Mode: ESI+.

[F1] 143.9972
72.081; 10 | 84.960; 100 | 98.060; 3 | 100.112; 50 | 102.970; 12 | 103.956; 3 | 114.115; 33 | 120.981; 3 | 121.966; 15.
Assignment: Unknown. Observed at 2.4 min.

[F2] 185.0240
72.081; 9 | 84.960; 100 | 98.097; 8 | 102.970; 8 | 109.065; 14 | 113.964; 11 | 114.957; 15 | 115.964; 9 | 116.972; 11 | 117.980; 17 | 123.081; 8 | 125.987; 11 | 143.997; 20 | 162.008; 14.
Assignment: Reads as inorganic or metal-containing ion. Observed at 2.4 min.

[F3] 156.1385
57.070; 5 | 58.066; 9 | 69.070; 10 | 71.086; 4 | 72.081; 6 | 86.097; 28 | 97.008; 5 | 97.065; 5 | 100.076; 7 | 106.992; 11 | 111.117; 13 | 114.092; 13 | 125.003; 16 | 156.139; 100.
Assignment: Neutral losses: C3H6 to 114.092, CH3NO to 111.117, C4H8 to 100.076, C3H9N to 97.065. A weak lead: FA 9:1 amide, C9H17NO, [M+H]+. Observed at 2.4 min.

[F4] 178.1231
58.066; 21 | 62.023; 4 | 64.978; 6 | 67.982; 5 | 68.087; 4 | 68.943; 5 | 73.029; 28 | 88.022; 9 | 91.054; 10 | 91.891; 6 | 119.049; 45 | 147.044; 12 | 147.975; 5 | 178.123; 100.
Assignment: Neutral losses: C3H9N to 119.049. Composition C11H16NO+; not identified further. This scan alone may not settle the call. Observed at 2.5 min.
Ranked candidates for C11H16NO [M]+: trimethyl(phenacyl)azanium, C[N+](C)(C)CC(=O)c1ccccc1, p=0.36; (2-formylphenyl)methyl-trimethylazanium, C[N+](C)(C)Cc1ccccc1C=O, p=0.13; (3-formylphenyl)methyl-trimethylazanium, C[N+](C)(C)Cc1cccc(C=O)c1, p=0.09; (4-formylphenyl)methyl-trimethylazanium, C[N+](C)(C)Cc1ccc(C=O)cc1, p=0.03; other, p=0.39

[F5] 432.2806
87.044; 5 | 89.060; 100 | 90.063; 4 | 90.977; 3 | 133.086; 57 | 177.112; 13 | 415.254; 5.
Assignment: [M+NH4]+ of C18H38O10, probably Nonaethylene glycol, OCCOCCOCCOCCOCCOCCOCCOCCOCCO. Likely class: Organooxygen compounds. Observed at 2.5 min.
Ranked candidates for C18H38O10 [M+NH4]+: Nonaethylene glycol, OCCOCCOCCOCCOCCOCCOCCOCCOCCO, p=0.87; other, p=0.13

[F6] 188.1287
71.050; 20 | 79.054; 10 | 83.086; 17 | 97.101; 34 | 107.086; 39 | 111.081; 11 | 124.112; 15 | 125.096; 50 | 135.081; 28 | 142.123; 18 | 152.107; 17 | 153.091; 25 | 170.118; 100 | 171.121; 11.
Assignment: Neutral losses: H2O to 170.118, H2O + NH3 to 153.091, 2 H2O to 152.107, CH2O2 to 142.123. Tentatively 9-amino-9-oxononanoic acid, NC(=O)CCCCCCCC(=O)O (C9H17NO3, [M+H]+). Likely class: Fatty Acyls. Observed at 2.5 min.
Ranked candidates for C9H17NO3 [M+H]+: 9-amino-9-oxononanoic acid, NC(=O)CCCCCCCC(=O)O, p=0.51; 8-amino-7-oxononanoic acid, CC(N)C(=O)CCCCCC(=O)O, p=0.07; 8-amino-2-methyl-8-oxooctanoic acid, CC(CCCCCC(N)=O)C(=O)O, p=0.05; other, p=0.37

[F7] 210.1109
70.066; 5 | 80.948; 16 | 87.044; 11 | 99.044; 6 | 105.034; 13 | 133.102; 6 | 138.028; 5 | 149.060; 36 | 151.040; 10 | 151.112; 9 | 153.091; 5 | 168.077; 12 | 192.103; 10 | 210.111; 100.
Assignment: Composition C9H17NNaO3+; not identified further. Another ion of the same compound would help confirm this. Observed at 2.5 min.

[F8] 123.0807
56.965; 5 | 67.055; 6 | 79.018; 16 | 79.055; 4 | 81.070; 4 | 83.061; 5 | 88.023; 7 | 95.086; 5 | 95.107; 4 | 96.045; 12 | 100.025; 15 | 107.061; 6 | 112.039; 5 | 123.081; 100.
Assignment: Neutral losses: CO to 95.086, C2H2O to 81.070. C8H11O+; most likely C8H10O as [M+H]+. No structure assigned. Observed at 2.6 min.

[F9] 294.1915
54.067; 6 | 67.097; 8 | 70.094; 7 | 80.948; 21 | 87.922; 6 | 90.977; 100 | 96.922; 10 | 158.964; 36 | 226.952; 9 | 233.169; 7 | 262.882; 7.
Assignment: Reads as inorganic or metal-containing ion. Observed at 2.6 min.

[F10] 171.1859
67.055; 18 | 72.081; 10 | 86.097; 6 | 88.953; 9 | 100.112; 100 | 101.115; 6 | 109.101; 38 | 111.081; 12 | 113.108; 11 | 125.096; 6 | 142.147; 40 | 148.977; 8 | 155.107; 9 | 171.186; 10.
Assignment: C10H23N2+; most likely C10H22N2 as [M+H]+. No structure assigned. Observed at 2.6 min.

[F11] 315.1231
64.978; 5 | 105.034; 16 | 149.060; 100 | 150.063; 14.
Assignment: C18H19O5+; most likely C18H18O5 as [M+H]+. No structure assigned. This scan alone may not settle the call. Observed at 2.7 min.
Ranked candidates for C18H18O5 [M+H]+: Diethylene glycol dibenzoate, O=C(OCCOCCOC(=O)c1ccccc1)c1ccccc1, p=0.33; other, p=0.67

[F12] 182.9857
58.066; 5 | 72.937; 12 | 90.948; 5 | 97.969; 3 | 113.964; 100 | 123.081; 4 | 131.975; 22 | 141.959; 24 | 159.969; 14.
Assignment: Reads as inorganic or metal-containing ion. Observed at 2.7 min.

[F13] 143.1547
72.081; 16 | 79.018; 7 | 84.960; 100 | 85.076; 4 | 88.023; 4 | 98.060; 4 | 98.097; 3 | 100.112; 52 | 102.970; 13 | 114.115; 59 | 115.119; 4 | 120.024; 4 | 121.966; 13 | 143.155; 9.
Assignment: C8H19N2+; most likely C8H18N2 as [M+H]+. No structure assigned. Observed at 2.7 min.

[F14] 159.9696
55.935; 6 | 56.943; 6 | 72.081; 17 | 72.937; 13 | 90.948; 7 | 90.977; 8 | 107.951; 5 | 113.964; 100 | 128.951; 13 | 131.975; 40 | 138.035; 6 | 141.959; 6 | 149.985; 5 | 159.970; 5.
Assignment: Reads as inorganic or metal-containing ion. Observed at 2.7 min.

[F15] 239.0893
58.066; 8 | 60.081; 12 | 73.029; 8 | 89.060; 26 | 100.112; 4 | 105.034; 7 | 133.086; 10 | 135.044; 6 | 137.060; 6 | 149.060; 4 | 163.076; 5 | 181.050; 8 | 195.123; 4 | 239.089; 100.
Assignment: Tentatively Lactone G (AA-DEG), O=C1CCCCC(=O)OCCOCCO1 (C10H16O5, [M+Na]+). Another ion of the same compound would help confirm this. Observed at 2.7 min.

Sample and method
Species: Homo sapiens
Instrument: Q Exactive
Study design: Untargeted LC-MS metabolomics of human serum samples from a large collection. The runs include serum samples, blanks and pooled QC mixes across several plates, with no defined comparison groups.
Material: serum
Data set: U19 T1000 Serum Untargeted Metabolomics
